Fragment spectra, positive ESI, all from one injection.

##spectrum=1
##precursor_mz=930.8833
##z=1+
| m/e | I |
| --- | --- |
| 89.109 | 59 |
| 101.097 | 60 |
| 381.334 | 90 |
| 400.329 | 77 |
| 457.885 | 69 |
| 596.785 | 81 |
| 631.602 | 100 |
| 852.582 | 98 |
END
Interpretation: Ion formula probably C60H116NO5+.

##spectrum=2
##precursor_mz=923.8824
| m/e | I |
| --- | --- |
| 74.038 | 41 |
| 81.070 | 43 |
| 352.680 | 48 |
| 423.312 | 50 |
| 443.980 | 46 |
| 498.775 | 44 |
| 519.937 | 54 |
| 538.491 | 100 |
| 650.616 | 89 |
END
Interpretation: Ion formula C58H116NO6+; adduct and structure open. The selected precursor is its M+1 isotope peak.

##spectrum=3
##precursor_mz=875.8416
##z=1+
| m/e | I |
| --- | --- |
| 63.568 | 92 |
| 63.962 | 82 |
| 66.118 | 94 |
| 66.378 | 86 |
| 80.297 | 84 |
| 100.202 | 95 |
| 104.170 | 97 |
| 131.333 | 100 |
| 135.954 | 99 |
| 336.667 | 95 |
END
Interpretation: Ion formula probably C57H111O5+. This ion alone may not settle the call. Much of the strong signal is not assigned to this ion.

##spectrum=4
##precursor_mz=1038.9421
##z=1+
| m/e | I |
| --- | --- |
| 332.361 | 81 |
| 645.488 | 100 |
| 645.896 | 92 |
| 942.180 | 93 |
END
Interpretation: Ion formula probably C67H124NO6+. Much of the strong signal is not assigned to this ion.

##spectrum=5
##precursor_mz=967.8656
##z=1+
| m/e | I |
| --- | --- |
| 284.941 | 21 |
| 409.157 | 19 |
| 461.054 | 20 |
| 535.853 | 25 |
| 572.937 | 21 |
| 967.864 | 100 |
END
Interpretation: Ion formula C61H116NaO6+; adduct and structure open. This ion alone may not settle the call.

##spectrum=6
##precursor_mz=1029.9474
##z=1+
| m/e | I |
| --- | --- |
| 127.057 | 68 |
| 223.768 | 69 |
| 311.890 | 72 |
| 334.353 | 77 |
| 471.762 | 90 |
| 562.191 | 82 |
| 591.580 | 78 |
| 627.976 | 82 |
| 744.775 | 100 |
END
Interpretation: Ion formula probably C65H125N2O6+. This ion alone may not settle the call. Much of the strong signal is not assigned to this ion.

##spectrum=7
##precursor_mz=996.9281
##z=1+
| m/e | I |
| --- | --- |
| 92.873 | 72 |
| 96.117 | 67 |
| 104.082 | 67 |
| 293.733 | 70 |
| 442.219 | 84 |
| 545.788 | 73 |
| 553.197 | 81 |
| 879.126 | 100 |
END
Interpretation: Ion formula probably C65H122NO5+. This ion alone may not settle the call. Much of the strong signal is not assigned to this ion.

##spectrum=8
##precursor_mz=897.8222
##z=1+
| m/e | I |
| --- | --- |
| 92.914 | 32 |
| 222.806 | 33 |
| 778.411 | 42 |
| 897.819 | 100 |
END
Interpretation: Ion formula C57H110NaO5+; adduct and structure open. This ion alone may not settle the call. Much of the strong signal is not assigned to this ion.

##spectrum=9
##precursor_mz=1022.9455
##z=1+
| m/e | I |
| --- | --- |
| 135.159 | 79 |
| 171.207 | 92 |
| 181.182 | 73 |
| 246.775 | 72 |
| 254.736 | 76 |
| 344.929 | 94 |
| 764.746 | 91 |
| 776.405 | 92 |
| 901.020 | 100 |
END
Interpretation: Ion formula probably C67H124NO5+. This ion alone may not settle the call. Much of the strong signal is not assigned to this ion.

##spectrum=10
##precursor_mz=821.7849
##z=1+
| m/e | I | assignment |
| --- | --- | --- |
| 59.061 | 100 | C2H7N2+ |
| 192.877 | 14 |  |
| 481.031 | 16 |  |
| 720.017 | 19 |  |
END
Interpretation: Ion formula probably C55H101N2O2+. This ion alone may not settle the call.

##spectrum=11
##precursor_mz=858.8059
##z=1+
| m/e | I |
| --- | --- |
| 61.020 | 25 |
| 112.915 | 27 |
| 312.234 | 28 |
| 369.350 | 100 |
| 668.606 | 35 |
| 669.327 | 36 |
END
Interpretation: Tentatively the lipid CE 32:4 (C59H100O2, [M+NH4]+).

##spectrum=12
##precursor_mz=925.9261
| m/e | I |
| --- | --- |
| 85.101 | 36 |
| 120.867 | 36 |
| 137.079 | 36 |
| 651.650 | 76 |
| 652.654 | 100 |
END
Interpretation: Ion formula probably C58H121N2O5+. This ion alone may not settle the call.

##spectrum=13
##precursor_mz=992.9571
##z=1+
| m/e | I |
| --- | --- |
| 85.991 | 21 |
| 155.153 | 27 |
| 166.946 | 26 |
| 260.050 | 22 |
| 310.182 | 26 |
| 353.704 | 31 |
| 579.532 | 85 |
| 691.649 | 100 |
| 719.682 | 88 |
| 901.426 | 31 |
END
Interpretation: Ion formula probably C63H126NO6+. This ion alone may not settle the call.

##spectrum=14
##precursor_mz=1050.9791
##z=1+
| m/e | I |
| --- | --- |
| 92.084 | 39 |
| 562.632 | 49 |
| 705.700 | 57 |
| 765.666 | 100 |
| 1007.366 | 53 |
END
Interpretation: Ion formula probably C67H129NNaO5+. This ion alone may not settle the call.

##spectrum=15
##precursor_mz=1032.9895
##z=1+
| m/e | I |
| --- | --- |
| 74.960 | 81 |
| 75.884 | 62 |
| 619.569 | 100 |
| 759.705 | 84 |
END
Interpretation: Ion formula probably C66H130NO6+.

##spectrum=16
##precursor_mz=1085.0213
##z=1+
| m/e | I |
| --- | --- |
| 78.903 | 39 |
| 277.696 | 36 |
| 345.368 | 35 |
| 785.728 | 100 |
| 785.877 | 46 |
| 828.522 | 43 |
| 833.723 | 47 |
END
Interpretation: Ion formula probably C70H134NO6+. Much of the strong signal is not assigned to this ion.

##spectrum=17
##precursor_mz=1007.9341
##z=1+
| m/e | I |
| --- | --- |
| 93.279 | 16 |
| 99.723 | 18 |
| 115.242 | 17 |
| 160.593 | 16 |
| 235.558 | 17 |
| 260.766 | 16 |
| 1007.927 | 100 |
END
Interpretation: Ion formula probably C65H124NaO5+. This ion alone may not settle the call. Much of the strong signal is not assigned to this ion.

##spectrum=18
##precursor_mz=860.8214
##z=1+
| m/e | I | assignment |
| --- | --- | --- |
| 135.931 | 21 |  |
| 161.132 | 31 | C12H17+ |
| 181.107 | 24 |  |
| 187.111 | 22 | C13H15O+ |
| 196.826 | 20 |  |
| 213.179 | 21 |  |
| 248.138 | 23 |  |
| 369.350 | 100 | C27H45+ |
| 650.438 | 27 |  |
END
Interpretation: Tentatively the lipid CE 32:3 (C59H102O2, [M+NH4]+).

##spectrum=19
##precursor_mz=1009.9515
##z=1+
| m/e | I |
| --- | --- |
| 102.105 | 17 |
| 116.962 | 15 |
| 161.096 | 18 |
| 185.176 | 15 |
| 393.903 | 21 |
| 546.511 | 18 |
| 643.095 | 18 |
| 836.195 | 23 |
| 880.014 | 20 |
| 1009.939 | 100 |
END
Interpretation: Ion formula probably C65H126NaO5+. This ion alone may not settle the call.

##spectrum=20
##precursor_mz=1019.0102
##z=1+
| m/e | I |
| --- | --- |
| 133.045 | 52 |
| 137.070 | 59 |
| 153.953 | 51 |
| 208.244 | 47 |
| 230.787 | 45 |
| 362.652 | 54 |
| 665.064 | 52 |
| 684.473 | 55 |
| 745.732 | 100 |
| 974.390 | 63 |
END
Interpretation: Ion formula probably C66H132NO5+. Much of the strong signal is not assigned to this ion.

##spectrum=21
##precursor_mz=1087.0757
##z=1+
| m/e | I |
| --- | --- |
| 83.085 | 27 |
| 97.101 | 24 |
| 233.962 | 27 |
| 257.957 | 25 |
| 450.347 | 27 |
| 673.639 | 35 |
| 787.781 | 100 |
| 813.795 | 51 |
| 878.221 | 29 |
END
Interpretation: No formula scored well. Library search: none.

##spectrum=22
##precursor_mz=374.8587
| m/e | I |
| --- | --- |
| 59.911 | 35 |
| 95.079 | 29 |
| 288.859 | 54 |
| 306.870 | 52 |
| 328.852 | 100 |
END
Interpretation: Reads as inorganic or metal-containing ion.

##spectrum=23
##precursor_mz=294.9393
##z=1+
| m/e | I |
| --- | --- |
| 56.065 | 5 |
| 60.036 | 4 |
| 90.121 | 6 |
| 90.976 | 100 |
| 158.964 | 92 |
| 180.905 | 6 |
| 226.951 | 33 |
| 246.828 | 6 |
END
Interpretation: Likely salt cluster ion: C4O4F6Na3+.

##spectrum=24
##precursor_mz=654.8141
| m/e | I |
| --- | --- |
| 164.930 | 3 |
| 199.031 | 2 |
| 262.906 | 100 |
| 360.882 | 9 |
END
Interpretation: Reads as inorganic or metal-containing ion.

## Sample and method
Source: Homo sapiens
Acquired on: Thermo Q Exactive Orbitrap
Run details: material: prostate cancer cells; strain: CWR22res; genotype: empty vector control; extract: butanol-methanol 1:1; condition: CWR22res_EV; chromatography: Reversed phase; Acquity CSH C18 (100 x 2.1mm, 1.7um)
Study: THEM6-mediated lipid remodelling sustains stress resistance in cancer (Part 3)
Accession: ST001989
